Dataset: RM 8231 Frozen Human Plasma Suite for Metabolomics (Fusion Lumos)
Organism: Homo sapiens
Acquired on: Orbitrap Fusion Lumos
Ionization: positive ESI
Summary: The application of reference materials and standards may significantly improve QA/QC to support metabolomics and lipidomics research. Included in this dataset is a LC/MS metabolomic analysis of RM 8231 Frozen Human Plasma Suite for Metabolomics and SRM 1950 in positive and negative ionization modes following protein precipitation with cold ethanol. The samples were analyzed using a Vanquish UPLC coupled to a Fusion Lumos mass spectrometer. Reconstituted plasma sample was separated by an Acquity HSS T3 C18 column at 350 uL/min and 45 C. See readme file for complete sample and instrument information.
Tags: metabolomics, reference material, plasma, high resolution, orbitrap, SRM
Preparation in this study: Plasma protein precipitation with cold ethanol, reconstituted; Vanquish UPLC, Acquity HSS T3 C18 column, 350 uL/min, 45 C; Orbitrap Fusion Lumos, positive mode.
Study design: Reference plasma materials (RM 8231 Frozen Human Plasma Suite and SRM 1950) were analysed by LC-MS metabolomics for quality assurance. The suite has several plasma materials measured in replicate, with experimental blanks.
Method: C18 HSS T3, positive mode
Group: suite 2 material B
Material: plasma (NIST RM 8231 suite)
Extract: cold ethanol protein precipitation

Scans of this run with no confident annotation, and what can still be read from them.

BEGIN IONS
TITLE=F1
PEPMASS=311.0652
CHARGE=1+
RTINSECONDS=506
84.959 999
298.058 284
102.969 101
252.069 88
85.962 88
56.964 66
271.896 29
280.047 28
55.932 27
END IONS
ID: Likely inorganic or metal-containing ion.

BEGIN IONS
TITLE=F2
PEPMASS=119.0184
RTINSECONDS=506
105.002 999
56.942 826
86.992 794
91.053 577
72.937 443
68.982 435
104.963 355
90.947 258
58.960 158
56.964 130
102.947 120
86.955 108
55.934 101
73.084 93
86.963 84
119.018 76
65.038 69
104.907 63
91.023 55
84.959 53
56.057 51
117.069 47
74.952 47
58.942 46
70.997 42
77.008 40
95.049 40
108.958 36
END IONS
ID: Likely inorganic or metal-containing ion.

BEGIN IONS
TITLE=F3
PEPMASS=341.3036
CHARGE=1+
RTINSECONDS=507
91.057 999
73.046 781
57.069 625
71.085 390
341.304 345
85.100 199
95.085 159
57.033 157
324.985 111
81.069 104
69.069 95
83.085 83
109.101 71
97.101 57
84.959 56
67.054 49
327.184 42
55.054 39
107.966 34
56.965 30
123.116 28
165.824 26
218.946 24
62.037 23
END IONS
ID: Ion formula C21H41O3+; adduct and structure open.
